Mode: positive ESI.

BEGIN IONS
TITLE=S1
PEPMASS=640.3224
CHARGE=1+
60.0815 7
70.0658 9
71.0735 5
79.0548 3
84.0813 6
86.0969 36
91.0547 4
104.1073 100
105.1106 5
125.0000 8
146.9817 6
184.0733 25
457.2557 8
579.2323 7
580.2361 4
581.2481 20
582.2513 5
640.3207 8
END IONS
Best ion formula, uncertain: C30H52NNaO10P+. This ion alone may not settle the call. It comes off at 148 s.

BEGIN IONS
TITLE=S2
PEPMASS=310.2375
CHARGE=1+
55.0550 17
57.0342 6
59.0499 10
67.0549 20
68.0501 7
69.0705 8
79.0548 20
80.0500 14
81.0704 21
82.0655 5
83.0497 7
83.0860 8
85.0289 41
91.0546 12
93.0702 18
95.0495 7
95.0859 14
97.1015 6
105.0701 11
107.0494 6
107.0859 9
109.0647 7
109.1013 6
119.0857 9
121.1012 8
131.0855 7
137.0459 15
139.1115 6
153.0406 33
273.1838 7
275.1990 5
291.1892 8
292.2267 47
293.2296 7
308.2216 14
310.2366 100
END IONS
By mass alone: 93.0702 C7H9+, 85.0289 C4H5O2+, 81.0704 C6H9+, 79.0548 C6H7+, 67.0549 C5H7+. Formula: undetermined. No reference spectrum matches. It comes off at 146 s.

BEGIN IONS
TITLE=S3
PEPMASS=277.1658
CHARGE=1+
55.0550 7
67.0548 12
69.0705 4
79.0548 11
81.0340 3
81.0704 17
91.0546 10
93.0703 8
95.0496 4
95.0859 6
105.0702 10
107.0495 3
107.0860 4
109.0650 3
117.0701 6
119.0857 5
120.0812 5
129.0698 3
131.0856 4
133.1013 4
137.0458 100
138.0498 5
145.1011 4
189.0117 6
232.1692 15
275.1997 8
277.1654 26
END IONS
By mass alone: 117.0701 C9H9+, 95.0859 C7H11+, 81.0704 C6H9+, 67.0548 C5H7+, 55.0550 C4H7+. Ranked ion formulas (unconfirmed): C14H21N4O2+ (88% of fragment height). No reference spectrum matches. It comes off at 148 s.

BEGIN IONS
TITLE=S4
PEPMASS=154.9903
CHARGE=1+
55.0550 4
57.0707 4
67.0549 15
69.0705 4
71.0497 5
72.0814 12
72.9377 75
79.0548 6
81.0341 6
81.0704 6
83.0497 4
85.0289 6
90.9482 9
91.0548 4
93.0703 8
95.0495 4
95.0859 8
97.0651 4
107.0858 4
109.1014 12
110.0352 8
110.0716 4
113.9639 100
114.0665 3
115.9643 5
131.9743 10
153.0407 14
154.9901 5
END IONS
Probably not a sample metabolite as such: iron adduct ion, FeC4H7N2O+. It comes off at 148 s.

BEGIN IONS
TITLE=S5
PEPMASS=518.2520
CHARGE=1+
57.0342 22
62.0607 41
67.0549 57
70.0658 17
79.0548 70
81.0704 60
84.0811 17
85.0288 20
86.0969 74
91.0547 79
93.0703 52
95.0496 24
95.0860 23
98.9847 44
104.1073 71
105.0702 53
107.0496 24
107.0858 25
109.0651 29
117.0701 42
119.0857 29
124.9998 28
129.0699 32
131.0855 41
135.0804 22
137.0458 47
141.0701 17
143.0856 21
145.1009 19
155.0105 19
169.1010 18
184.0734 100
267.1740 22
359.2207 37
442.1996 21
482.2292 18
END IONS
By mass alone: 104.1073 C5H14NO+, 91.0547 C7H7+, 86.0969 C5H12N+, 81.0704 C6H9+, 79.0548 C6H7+. Possible markers: 104.1073 (choline), 91.0547 (benzyl or tropylium). Ranked ion formulas (unconfirmed): C24H41NO9P+ (95% of fragment height). Top candidate: [M+H]+ of C24H40NO9P. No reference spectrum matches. It comes off at 148 s.

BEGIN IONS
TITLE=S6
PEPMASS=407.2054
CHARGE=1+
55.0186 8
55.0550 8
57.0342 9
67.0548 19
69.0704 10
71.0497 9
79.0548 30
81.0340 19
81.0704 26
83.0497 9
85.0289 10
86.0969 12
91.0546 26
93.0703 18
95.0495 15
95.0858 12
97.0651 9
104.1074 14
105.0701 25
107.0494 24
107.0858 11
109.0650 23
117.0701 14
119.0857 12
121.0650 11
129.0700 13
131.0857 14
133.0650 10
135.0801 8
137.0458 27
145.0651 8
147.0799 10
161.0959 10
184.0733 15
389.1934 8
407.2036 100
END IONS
By mass alone: 107.0494 C7H7O+, 105.0701 C8H9+, 91.0546 C7H7+, 81.0704 C6H9+, 79.0548 C6H7+. Possible markers: 91.0546 (benzyl or tropylium). Formula: undetermined. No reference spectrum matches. It comes off at 144 s.

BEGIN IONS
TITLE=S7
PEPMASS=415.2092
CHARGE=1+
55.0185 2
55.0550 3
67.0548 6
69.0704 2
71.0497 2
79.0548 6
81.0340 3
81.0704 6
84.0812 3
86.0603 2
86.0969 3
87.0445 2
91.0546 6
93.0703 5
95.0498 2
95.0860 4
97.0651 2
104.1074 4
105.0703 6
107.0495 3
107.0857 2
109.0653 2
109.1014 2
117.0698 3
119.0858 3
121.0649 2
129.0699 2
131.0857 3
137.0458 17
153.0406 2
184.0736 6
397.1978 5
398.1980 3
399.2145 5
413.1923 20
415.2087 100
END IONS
By mass alone: 105.0703 C8H9+, 91.0546 C7H7+, 81.0704 C6H9+, 79.0548 C6H7+, 67.0548 C5H7+. Possible markers: 91.0546 (benzyl or tropylium). Formula: undetermined. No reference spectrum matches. It comes off at 148 s.

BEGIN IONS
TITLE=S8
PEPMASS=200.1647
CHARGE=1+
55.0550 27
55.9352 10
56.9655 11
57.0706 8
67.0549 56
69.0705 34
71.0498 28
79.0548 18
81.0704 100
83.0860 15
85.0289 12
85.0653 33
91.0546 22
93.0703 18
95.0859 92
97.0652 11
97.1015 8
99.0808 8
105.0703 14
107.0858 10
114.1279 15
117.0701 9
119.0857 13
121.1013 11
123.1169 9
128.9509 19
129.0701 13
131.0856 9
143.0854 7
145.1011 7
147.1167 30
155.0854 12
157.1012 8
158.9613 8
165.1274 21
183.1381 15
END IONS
Mass differences fit NH3 to 183.1381, H2O + NH3 to 165.1274. C11H22NO2+; most likely C11H18O2 as [M+NH4]+. No structure assigned. It comes off at 148 s.

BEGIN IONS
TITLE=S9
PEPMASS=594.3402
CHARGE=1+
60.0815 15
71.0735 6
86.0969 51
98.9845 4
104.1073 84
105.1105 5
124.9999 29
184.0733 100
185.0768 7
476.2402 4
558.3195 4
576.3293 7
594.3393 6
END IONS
By mass alone: 104.1073 C5H14NO+, 86.0969 C5H12N+, 60.0815 C3H10N+. Possible markers: 104.1073 (choline). Ranked ion formulas (unconfirmed): C28H53NO10P+ (87% of fragment height); C33H49NNaO7+ (87% of fragment height). Top candidate: [M+H]+ of C28H52NO10P. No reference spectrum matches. It comes off at 146 s.

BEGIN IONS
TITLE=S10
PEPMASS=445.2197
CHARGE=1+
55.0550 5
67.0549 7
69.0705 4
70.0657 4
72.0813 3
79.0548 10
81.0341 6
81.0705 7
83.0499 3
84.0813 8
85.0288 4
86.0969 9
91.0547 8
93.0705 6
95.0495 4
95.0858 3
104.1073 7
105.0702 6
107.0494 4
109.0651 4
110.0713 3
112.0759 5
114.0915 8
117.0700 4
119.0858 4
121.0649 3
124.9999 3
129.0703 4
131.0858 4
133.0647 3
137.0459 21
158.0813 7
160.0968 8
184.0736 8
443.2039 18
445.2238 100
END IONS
By mass alone: 114.0915 C6H12NO+, 91.0547 C7H7+, 86.0969 C5H12N+, 84.0813 C5H10N+, 79.0548 C6H7+. Possible markers: 91.0547 (benzyl or tropylium), 84.0813 (lysine or pipecolate immonium). Formula: undetermined. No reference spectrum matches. It comes off at 147 s.

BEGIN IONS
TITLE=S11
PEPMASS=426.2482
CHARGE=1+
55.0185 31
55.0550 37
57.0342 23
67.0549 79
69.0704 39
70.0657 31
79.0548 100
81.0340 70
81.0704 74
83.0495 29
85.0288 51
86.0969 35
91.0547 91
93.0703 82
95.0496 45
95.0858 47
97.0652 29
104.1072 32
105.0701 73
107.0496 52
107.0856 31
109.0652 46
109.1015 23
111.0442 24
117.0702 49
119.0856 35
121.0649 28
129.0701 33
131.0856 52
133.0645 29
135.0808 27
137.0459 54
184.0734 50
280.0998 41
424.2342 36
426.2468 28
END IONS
By mass alone: 93.0703 C7H9+, 91.0547 C7H7+, 81.0704 C6H9+, 79.0548 C6H7+, 67.0549 C5H7+. Possible markers: 91.0547 (benzyl or tropylium). Ranked ion formulas (unconfirmed): C22H36NO7+ (91% of fragment height). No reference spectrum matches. It comes off at 148 s.

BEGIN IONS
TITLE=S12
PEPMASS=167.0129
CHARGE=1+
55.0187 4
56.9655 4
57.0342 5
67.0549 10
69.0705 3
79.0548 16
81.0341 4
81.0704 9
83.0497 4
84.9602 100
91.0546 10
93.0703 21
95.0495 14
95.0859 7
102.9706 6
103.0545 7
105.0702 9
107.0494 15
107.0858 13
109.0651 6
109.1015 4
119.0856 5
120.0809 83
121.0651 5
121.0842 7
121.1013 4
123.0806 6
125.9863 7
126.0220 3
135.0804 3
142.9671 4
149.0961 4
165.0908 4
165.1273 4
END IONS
Formula: undetermined. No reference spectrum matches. It comes off at 146 s.

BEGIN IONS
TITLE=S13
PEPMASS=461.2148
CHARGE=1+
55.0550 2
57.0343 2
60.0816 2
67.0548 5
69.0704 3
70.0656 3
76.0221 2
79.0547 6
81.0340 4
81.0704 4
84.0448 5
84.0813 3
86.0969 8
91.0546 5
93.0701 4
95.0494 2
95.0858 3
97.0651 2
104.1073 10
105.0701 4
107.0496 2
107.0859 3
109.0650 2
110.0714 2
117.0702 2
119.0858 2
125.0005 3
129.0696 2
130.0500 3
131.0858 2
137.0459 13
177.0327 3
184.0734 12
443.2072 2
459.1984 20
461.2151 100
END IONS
By mass alone: 104.1073 C5H14NO+, 91.0546 C7H7+, 86.0969 C5H12N+, 84.0448 C4H6NO+, 79.0547 C6H7+. Possible markers: 104.1073 (choline), 91.0546 (benzyl or tropylium), 84.0448 (glutamate or glutamine fragment). Ranked ion formulas (unconfirmed): C21H29N6O6+ (96% of fragment height). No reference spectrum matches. It comes off at 145 s.

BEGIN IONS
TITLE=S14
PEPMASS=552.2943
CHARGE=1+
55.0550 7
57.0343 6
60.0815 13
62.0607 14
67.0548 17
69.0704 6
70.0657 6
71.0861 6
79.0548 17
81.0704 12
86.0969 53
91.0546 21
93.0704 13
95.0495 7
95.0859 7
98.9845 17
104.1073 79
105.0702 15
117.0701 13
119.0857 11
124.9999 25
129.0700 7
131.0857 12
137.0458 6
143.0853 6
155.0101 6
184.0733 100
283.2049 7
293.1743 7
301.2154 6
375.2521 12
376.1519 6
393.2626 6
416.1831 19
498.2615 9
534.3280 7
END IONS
By mass alone: 104.1073 C5H14NO+, 91.0546 C7H7+, 86.0969 C5H12N+, 79.0548 C6H7+, 67.0548 C5H7+. Possible markers: 104.1073 (choline), 91.0546 (benzyl or tropylium). Formula: undetermined. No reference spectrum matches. It comes off at 146 s.

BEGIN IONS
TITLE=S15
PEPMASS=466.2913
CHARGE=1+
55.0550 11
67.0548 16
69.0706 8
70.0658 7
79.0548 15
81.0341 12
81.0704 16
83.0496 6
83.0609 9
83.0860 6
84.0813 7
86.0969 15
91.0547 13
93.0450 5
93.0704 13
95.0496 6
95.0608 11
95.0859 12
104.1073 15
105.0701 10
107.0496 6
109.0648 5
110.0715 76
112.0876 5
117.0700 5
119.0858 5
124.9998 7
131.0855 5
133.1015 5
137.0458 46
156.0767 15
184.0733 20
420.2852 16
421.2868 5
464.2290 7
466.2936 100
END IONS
By mass alone: 156.0767 C6H10N3O2+, 110.0715 C5H8N3+, 81.0704 C6H9+, 79.0548 C6H7+, 67.0548 C5H7+. Possible markers: 110.0715 (histidine immonium). Formula: undetermined. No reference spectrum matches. It comes off at 145 s.

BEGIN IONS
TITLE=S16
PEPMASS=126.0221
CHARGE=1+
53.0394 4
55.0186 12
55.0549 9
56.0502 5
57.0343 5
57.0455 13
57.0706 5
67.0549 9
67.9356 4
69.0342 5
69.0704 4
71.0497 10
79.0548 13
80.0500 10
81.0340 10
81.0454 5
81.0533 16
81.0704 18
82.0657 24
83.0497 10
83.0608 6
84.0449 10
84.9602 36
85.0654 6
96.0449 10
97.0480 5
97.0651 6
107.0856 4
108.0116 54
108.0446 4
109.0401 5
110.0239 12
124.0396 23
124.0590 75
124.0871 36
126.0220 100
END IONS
Mass differences fit H2O to 108.0116. Composition C2H8NO3S+; not identified further. Some main peaks are unassigned, so the spectrum may be mixed. It comes off at 147 s.

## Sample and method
Organism or sample type: Mus musculus
MS platform: Q Exactive
Sample metadata: latitude and longitude as deposited: 35.19 N, 97.44 W; material: heart slices; method: C8 column, positive mode, Q Exactive; extract: methanol-water (1:1)
Dataset: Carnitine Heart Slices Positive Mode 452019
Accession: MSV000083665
